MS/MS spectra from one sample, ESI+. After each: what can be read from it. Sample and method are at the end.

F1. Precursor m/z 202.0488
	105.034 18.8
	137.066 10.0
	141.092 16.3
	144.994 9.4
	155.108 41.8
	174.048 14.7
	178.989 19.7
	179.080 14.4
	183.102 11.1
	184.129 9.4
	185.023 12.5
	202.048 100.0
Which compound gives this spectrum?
Neutral losses: NH3 to 185.023. No formula scored well. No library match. RT 3.4 min.

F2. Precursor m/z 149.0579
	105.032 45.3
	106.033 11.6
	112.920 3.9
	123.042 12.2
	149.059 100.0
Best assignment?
Best ion formula, uncertain: C9H9O2+. Possibly formed in the source. RT 1.4 min.

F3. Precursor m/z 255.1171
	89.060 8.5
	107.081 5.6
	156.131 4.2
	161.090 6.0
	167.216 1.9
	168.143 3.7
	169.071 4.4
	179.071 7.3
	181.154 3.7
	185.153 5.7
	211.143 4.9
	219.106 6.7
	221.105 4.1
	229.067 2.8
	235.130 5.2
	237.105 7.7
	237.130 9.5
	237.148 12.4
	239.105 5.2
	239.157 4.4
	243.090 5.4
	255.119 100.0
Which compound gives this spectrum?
The ion is C11H20NaO5+. This ion alone may not settle the call. RT 3.0 min.

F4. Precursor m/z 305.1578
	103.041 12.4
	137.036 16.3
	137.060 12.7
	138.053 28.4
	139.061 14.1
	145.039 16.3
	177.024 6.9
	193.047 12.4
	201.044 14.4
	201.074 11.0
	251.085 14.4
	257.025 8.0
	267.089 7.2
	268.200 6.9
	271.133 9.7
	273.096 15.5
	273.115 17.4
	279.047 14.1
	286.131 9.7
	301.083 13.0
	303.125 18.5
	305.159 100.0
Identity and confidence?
Best ion formula, uncertain: C12H26NaO7+. This ion alone may not settle the call. RT 2.1 min.

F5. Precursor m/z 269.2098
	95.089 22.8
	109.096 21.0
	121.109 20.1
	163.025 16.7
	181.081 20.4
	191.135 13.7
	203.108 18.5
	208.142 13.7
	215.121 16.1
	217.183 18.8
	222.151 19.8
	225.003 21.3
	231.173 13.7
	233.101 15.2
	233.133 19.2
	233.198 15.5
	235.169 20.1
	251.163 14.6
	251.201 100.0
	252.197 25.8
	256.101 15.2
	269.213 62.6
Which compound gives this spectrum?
Best ion formula, uncertain: C16H29O3+. Much of the strong signal is not assigned to this ion. RT 4.6 min.

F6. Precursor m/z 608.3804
	267.156 100.0 <C15H23O4+>
	268.155 12.2 <C14H22NO4+>
	337.106 4.6
	365.132 19.4 <C11H25O13+>
	366.106 5.5
	605.209 5.2
Annotation?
Tentatively HO-PEG13-OH, OCCOCCOCCOCCOCCOCCOCCOCCOCCOCCOCCOCCOCCO (C26H54O14, [M+NH4]+). RT 2.9 min.
Possible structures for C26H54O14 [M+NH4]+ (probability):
  0.63 HO-PEG13-OH, OCCOCCOCCOCCOCCOCCOCCOCCOCCOCCOCCOCCOCCO
  0.37 none of these

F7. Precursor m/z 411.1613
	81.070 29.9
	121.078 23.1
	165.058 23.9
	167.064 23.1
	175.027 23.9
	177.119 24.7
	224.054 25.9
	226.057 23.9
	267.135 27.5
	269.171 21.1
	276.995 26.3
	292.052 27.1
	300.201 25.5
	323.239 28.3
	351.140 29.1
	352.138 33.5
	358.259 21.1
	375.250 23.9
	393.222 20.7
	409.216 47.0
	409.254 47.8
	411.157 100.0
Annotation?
Best ion formula, uncertain: C18H28NaO9+. This spectrum alone may not be enough to confirm it. Much of the strong signal is not assigned to this ion. RT 3.9 min.

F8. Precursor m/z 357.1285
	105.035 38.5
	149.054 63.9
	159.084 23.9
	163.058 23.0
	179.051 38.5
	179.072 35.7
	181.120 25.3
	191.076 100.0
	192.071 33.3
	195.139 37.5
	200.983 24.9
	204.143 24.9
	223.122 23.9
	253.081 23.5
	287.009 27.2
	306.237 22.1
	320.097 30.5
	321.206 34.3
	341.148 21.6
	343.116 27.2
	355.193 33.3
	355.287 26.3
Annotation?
Best ion formula, uncertain: C20H21O6+. This scan alone may not settle the call. Much of the strong signal is not assigned to this ion. RT 5.1 min.

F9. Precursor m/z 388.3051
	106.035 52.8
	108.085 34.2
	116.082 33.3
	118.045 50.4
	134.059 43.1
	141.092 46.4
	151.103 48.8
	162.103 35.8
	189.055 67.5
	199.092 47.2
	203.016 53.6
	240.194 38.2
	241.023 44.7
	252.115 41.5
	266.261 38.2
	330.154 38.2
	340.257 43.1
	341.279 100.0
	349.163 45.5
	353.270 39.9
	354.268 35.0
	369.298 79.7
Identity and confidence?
Neutral losses: H2O + NH3 to 353.270. No formula scored well. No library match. RT 5.9 min.

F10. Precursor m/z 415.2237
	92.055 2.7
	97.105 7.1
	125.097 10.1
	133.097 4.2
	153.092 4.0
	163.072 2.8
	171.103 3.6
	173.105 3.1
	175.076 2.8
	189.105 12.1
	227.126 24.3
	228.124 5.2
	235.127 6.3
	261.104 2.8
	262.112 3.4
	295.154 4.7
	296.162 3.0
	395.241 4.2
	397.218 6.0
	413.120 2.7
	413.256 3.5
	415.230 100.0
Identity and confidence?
No formula scored well. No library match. RT 4.3 min.

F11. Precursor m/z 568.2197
	105.037 12.6
	149.061 84.1 <C9H9O2+>
	150.067 10.5
	193.085 66.9 <C11H13O3+>
	194.044 7.1 <C9H8NO4+>
	194.073 7.0
	194.092 8.7
	207.058 5.6
	209.107 9.9
	225.107 7.5
	227.177 6.8
	307.176 6.6
	337.123 7.4
	340.952 7.0
	341.056 20.4
	341.100 100.0 <C19H17O6+>
	342.086 18.8
	366.132 7.1 <C21H20NO5+>
	385.135 7.7
	565.246 8.8
	566.293 13.3
	568.225 9.3
What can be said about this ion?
Best ion formula, uncertain: C30H34NO10+. This scan alone may not settle the call. RT 6.0 min.

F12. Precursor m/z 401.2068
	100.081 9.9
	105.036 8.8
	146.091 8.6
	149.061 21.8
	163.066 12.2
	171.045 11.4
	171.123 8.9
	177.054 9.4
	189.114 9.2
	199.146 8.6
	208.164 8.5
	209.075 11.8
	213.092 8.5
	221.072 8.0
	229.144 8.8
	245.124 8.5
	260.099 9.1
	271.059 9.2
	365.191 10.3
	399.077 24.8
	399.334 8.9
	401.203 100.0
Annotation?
No formula scored well. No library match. RT 5.7 min.

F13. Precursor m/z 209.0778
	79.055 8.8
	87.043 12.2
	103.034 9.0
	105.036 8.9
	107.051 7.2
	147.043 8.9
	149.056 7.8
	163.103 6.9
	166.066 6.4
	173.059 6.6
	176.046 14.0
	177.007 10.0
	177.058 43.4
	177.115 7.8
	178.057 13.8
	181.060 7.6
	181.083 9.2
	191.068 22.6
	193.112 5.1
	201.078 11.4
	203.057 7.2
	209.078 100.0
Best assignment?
The ion is C11H13O4+. This scan alone may not settle the call. RT 3.1 min.

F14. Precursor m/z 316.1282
	105.019 4.3 <C3H5O4+>
	105.035 9.9 <C7H5O+>
	149.060 100.0 <C9H9O2+>
	150.057 11.3
	279.197 5.1
	279.233 13.4
	297.238 4.5
Best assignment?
C16H18N3O4+; most likely C16H17N3O4 as [M+H]+. No structure assigned. RT 5.2 min.

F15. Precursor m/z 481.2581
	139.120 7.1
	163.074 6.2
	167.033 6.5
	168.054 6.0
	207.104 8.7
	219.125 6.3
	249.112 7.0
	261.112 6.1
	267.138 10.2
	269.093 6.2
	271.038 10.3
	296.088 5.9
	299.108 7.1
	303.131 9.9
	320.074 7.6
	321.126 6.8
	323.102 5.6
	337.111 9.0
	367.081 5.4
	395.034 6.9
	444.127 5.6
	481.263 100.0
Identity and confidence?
The ion is C20H42NaO11+. This ion alone may not settle the call. RT 2.7 min.

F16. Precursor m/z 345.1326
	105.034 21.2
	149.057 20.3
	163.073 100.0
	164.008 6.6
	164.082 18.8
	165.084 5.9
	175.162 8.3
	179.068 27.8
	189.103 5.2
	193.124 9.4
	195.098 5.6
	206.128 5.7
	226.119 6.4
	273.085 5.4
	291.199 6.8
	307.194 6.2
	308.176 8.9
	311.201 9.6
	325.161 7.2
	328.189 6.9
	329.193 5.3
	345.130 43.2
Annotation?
Best ion formula, uncertain: C19H21O6+. RT 4.5 min.

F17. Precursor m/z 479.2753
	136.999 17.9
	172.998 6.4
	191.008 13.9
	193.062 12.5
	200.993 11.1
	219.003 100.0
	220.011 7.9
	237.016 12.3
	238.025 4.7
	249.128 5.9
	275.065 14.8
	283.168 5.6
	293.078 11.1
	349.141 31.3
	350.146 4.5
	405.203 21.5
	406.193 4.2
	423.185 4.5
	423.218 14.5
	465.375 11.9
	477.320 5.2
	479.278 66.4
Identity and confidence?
Ranked ion formulas (unconfirmed): C23H44O8P+ (84% of fragment height). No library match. RT 6.7 min.

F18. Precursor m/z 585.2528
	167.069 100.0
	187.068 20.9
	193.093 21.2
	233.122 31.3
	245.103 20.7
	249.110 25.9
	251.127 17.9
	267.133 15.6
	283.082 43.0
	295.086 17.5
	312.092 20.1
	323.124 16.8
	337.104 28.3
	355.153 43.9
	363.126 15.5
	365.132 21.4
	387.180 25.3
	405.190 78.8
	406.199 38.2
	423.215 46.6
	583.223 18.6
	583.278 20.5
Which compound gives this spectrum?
Neutral losses: C6H12O6 to 405.190. No formula scored well. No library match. RT 2.8 min.

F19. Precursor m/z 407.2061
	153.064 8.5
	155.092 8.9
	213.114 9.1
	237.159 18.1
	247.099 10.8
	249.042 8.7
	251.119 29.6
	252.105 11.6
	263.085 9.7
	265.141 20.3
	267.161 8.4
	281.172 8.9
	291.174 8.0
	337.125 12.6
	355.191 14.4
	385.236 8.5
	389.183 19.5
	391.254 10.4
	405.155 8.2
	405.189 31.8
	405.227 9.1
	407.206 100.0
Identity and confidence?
No formula scored well. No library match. RT 3.7 min.

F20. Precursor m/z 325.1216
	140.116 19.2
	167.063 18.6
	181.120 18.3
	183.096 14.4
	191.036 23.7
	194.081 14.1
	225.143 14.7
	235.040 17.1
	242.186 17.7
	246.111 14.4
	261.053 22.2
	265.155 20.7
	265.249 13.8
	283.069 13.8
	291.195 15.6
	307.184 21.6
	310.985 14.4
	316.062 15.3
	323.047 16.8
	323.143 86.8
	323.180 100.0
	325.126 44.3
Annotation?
Best ion formula, uncertain: C15H21N2O4S+. This spectrum alone may not be enough to confirm it. Much of the strong signal is not assigned to this ion. RT 3.5 min.

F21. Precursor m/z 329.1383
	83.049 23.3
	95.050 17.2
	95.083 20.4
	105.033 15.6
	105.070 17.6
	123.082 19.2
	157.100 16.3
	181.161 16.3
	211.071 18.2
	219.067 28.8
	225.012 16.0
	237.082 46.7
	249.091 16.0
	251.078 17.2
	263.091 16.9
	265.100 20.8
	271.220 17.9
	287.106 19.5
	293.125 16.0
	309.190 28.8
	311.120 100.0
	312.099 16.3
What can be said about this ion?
The ion is C19H21O5+. This scan alone may not settle the call. Much of the strong signal is not assigned to this ion. RT 3.1 min.

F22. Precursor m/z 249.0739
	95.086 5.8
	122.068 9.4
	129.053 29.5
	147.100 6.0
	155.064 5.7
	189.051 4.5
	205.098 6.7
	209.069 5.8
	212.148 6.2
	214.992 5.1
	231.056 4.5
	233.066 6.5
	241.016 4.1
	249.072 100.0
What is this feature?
Neutral losses: C2H4O2 to 189.051. Small ions: 95.086 C7H11+. No formula scored well. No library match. RT 3.4 min.

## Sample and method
Source given for the study: environmental samples
Instrument: maXis
Sample metadata: material: soil swab near human cadaver; method: reverse phase C18, positive ESI, maXis II; treatment: cadaver decomposition; setting: temperate forest facility
Dataset: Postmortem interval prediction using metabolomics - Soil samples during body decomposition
